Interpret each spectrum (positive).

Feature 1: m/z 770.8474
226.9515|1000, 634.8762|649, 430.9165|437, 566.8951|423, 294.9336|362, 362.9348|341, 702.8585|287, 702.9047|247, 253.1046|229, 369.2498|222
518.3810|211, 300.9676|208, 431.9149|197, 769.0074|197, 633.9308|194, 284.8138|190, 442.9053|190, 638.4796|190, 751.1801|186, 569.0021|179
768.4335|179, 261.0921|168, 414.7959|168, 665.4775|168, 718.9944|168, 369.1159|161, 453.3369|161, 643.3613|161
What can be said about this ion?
Probably not a sample metabolite as such: salt cluster ion, C11H7O18F6Na10+. This scan alone may not settle the call. Confidence 0.82. RT = 639 s

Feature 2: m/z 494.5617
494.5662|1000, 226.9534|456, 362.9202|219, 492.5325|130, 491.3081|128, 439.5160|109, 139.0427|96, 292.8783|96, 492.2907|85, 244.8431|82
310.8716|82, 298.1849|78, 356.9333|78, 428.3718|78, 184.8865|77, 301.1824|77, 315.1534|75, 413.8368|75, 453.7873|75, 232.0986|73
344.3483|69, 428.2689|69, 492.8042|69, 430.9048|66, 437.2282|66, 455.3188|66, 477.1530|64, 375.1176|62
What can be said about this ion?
Best ion formula, uncertain: C34H72N+. This scan alone may not settle the call. Much of the strong signal is not assigned to this ion. RT = 640 s

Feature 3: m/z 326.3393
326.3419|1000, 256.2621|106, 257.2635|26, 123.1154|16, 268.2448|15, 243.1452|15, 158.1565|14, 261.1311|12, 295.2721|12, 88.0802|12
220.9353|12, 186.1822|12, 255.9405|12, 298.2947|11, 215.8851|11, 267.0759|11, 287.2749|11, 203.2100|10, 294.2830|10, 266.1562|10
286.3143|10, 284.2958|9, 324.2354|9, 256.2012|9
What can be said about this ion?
Tentatively N-dodecylnonanamide, CCCCCCCCCCCCNC(=O)CCCCCCCC or a related isomer (C21H43NO, [M+H]+). RT = 580 s

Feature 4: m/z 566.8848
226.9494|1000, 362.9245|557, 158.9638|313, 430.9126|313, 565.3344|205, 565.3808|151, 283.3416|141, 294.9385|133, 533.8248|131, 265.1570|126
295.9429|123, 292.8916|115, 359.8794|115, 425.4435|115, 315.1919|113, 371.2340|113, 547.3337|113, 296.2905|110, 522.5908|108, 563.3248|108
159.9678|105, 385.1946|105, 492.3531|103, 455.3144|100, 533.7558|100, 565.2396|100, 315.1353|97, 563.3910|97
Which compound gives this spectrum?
Reads as inorganic or metal-containing ion. This scan alone may not settle the call. Confidence 0.62. RT = 655 s

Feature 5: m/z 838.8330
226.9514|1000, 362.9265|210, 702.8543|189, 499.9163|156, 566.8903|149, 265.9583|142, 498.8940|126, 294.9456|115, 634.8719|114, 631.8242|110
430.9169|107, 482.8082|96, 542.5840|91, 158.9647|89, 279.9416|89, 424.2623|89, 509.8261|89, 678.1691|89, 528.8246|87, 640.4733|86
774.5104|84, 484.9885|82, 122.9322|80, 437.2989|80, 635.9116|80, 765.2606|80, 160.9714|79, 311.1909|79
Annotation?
Probably not a sample metabolite as such: salt cluster ion, C12H8O20F6Na11+. This scan alone may not settle the call. Confidence 0.90. RT = 645 s

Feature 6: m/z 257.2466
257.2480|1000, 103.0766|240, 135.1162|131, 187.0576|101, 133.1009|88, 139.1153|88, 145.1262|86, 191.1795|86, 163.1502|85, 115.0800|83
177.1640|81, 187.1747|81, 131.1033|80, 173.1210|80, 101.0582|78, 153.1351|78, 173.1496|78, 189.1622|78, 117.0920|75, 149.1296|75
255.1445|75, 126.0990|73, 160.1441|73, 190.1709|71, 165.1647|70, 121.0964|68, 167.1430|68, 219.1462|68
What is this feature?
Best ion formula, uncertain: C16H33O2+. RT = 521 s

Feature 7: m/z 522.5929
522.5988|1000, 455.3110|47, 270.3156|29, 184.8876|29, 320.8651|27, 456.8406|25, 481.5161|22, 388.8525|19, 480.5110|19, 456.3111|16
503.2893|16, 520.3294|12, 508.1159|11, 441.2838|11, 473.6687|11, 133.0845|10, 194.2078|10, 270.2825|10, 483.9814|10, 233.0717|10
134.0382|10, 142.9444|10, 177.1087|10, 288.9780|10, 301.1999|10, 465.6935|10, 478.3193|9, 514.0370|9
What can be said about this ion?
Best ion formula, uncertain: C36H76N+. This scan alone may not settle the call. RT = 647 s

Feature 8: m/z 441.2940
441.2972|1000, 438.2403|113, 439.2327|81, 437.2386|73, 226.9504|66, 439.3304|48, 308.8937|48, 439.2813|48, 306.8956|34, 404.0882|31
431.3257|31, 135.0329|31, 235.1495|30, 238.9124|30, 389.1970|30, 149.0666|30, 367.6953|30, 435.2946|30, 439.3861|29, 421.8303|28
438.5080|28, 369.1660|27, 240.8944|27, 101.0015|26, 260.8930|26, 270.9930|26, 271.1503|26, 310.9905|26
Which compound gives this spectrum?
Best ion formula, uncertain: C26H42NaO4+. This scan alone may not settle the call. RT = 627 s

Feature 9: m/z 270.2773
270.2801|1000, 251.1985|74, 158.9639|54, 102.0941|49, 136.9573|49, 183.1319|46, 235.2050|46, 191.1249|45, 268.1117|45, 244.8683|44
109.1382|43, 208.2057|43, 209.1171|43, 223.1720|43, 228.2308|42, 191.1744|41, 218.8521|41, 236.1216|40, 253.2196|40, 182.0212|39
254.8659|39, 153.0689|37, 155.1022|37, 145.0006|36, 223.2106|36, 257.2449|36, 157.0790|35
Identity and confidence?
Best ion formula, uncertain: C17H36NO+. This scan alone may not settle the call. RT = 484 s

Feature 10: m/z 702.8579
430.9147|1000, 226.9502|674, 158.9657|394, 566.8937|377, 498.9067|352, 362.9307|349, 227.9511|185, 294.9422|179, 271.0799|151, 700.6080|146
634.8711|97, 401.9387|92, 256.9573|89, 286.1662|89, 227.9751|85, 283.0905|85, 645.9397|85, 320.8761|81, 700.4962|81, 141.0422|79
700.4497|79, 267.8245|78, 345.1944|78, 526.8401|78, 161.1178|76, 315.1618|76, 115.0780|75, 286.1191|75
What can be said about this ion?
Probably not a sample metabolite as such: salt cluster ion, C10H6O16F6Na9+. This scan alone may not settle the call. Confidence 0.62. RT = 663 s

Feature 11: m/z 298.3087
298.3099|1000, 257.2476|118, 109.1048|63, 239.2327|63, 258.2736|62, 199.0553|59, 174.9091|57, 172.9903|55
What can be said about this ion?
Best ion formula, uncertain: C19H40NO+. This scan alone may not settle the call. RT = 587 s

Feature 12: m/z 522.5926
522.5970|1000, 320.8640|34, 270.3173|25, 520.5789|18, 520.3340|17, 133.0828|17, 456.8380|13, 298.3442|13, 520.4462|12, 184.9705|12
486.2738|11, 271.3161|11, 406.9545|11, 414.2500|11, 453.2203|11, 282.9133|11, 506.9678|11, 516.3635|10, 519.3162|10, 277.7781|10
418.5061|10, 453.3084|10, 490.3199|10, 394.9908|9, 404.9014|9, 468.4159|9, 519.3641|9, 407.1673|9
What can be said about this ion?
Best ion formula, uncertain: C36H76N+. This scan alone may not settle the call. RT = 616 s

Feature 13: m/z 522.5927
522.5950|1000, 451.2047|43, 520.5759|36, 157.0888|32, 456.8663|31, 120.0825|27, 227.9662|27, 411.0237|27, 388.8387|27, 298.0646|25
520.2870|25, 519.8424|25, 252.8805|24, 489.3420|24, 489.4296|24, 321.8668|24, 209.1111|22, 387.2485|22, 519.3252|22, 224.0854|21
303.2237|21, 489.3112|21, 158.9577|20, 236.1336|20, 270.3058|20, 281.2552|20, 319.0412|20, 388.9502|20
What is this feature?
Best ion formula, uncertain: C36H76N+. This scan alone may not settle the call. RT = 555 s

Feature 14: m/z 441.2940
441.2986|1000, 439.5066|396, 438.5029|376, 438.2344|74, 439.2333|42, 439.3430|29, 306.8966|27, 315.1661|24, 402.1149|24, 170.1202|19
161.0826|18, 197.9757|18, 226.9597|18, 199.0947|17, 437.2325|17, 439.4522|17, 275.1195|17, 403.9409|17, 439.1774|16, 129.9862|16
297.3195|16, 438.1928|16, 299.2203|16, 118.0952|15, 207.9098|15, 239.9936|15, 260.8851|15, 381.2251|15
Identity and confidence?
Best ion formula, uncertain: C26H42NaO4+. This scan alone may not settle the call. RT = 658 s

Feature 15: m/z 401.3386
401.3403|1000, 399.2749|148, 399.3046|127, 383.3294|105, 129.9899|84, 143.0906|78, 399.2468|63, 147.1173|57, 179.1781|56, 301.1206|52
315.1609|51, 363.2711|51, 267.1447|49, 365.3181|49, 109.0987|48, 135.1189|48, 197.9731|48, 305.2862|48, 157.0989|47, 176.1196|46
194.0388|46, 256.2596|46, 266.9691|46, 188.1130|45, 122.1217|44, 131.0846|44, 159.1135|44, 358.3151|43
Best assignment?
Best ion formula, uncertain: C27H45O2+. RT = 572 s

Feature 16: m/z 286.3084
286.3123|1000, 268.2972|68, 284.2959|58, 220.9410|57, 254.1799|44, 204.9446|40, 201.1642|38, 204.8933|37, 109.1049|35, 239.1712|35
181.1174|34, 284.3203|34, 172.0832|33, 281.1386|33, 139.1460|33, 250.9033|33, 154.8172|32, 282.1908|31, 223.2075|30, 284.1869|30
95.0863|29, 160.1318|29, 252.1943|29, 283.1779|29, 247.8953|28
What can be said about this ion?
Best ion formula, uncertain: C18H40NO+. This scan alone may not settle the call. RT = 459 s

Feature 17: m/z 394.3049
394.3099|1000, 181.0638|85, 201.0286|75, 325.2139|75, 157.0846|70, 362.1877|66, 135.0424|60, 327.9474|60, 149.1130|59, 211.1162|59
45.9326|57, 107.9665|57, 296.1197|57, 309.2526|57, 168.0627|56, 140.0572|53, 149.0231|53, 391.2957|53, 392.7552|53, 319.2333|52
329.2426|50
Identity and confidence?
Best ion formula, uncertain: C25H41NNaO+. This ion alone may not settle the call. RT = 558 s

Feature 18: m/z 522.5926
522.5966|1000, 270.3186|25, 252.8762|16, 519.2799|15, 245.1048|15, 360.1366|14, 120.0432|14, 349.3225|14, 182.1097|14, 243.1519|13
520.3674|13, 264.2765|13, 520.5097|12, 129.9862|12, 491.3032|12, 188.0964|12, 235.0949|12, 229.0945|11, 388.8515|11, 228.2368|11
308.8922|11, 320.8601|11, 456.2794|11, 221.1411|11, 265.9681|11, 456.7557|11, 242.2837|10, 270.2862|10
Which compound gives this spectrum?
Best ion formula, uncertain: C36H76N+. This scan alone may not settle the call. RT = 586 s

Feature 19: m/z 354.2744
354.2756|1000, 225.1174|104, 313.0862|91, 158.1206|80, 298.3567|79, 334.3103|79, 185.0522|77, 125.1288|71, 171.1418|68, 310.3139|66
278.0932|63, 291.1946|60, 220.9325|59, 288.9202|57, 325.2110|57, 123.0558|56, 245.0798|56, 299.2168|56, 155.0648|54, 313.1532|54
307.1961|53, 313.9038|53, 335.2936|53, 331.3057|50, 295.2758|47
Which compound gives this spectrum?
Best ion formula, uncertain: C22H37NNaO+. This ion alone may not settle the call. RT = 511 s

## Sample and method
Species: Cyanobacteria
Acquired on: maXis
Preparation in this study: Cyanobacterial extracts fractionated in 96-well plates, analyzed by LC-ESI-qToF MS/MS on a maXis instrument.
Method: LC-ESI-qToF MS/MS, maXis
Data set: Cyanobacteria
MassIVE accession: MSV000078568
